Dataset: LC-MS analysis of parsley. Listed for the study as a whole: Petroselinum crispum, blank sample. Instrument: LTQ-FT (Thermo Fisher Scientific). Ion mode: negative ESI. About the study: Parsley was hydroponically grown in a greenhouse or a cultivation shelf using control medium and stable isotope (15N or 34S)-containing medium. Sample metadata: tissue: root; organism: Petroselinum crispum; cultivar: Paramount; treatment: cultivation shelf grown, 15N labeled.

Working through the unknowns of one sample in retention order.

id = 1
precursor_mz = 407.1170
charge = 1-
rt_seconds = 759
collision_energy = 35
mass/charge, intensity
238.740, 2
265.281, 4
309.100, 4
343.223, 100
Ion formula probably C20H23O7S-. A better scan would help confirm this. Some main peaks are unassigned, so the spectrum may be mixed.

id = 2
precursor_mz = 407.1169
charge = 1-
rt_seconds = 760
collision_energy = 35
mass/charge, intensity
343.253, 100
Ion formula probably C20H23O7S-. A better scan would help confirm this. Some main peaks are unassigned, so the spectrum may be mixed.

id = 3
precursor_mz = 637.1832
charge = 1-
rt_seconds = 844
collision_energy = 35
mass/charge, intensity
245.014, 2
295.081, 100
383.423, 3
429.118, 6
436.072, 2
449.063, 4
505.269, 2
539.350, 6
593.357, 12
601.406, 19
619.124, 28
Ranked ion formulas (unconfirmed): C35H29N2O10- (score 0.20, explains 41%). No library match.

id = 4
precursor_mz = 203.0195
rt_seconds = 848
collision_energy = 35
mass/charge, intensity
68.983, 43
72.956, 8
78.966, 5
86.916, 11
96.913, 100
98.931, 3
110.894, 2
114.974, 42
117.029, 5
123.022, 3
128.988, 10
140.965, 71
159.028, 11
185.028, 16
Reads as inorganic or metal-containing ion. Confidence 0.65. The spectrum may be mixed.

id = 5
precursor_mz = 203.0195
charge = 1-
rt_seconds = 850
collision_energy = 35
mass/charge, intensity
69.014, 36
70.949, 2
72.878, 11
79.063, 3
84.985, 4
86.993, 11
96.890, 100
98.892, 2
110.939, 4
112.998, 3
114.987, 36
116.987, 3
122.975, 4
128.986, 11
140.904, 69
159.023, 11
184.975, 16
Reads as inorganic or metal-containing ion. Confidence 0.65. The spectrum may be mixed.

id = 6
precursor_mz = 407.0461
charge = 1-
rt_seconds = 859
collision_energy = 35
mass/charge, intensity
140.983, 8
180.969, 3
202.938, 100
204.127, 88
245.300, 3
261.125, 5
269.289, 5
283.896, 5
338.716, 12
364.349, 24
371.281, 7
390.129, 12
Ranked ion formulas (unconfirmed): C14H20BrN2O7- (score 0.08, explains 52%). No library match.

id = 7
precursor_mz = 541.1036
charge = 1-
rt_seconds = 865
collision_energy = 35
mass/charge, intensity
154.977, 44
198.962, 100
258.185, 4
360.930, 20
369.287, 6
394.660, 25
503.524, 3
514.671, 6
Reads as inorganic or metal-containing ion. Confidence 0.65.

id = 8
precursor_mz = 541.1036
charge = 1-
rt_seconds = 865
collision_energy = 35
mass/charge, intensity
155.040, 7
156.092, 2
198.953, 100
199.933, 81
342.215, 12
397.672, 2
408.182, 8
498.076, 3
Reads as inorganic or metal-containing ion. Confidence 0.65.

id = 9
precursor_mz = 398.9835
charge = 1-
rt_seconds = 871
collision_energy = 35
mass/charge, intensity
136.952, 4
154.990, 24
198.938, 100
Reads as inorganic or metal-containing ion. Confidence 0.65.

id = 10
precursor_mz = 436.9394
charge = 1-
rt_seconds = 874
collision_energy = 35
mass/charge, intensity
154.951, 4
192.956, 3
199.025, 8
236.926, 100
Reads as inorganic or metal-containing ion. Confidence 0.65.

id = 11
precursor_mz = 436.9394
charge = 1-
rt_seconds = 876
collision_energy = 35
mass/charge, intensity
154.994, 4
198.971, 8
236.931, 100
Reads as inorganic or metal-containing ion. Confidence 0.65.

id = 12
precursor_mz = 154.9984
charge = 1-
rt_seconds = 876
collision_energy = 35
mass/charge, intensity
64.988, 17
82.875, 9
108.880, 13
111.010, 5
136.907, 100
Ion formula probably C6H3O5-. Some main peaks are unassigned, so the spectrum may be mixed.

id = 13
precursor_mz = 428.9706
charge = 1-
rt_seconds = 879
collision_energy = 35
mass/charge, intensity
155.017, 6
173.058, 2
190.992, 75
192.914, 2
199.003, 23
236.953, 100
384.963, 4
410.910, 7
Tentatively Dinitrostilbenedisulfonic acid, O=[N+]([O-])c1ccc(C=Cc2ccc([N+](=O)[O-])cc2S(=O)(=O)O)c(S(=O)(=O)O)c1 (C14H10N2O10S2, [M-H]-). Confidence 0.56.
Annotated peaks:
  236.953 C6H5O6S2-
Structure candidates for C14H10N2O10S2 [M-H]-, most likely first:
  Dinitrostilbenedisulfonic acid, O=[N+]([O-])c1ccc(C=Cc2ccc([N+](=O)[O-])cc2S(=O)(=O)O)c(S(=O)(=O)O)c1 0.56
  Nc1cc(S(=O)(=O)O)c(O)c2c1C(=O)c1c(N)cc(S(=O)(=O)O)c(O)c1C2=O 0.04
  Nc1cc(S(=O)(=O)O)c(O)c2c1C(=O)c1c(O)c(S(=O)(=O)O)cc(N)c1C2=O 0.04
  not listed 0.36

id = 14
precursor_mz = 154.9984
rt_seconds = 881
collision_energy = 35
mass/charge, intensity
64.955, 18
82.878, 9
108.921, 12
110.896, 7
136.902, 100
Ion formula probably C6H3O5-. Some main peaks are unassigned, so the spectrum may be mixed.

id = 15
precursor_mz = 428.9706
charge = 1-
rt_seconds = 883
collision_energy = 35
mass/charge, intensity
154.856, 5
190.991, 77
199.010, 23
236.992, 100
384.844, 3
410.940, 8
Tentatively Dinitrostilbenedisulfonic acid, O=[N+]([O-])c1ccc(C=Cc2ccc([N+](=O)[O-])cc2S(=O)(=O)O)c(S(=O)(=O)O)c1 (C14H10N2O10S2, [M-H]-). Confidence 0.64.
Structure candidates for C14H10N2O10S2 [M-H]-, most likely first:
  Dinitrostilbenedisulfonic acid, O=[N+]([O-])c1ccc(C=Cc2ccc([N+](=O)[O-])cc2S(=O)(=O)O)c(S(=O)(=O)O)c1 0.64
  not listed 0.36

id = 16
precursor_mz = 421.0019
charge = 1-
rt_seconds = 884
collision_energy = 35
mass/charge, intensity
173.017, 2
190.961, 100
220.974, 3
Reads as inorganic or metal-containing ion. Confidence 0.65.

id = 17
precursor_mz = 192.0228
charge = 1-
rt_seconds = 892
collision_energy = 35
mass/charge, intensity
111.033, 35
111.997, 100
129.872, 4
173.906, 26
Ion formula probably C6H7O7-. What was isolated is the M+1 isotope of that ion.

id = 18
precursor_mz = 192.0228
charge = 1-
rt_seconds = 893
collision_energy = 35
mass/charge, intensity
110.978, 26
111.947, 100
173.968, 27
Reads as inorganic or metal-containing ion. Confidence 0.65.

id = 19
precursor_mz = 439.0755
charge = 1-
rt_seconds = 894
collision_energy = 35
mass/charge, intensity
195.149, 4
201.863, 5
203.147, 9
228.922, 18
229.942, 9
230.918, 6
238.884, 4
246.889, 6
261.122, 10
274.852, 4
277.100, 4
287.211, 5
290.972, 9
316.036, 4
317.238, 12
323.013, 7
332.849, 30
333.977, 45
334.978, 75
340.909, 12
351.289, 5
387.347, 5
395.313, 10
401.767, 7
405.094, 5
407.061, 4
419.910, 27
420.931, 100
Reads as inorganic or metal-containing ion. Confidence 0.65.
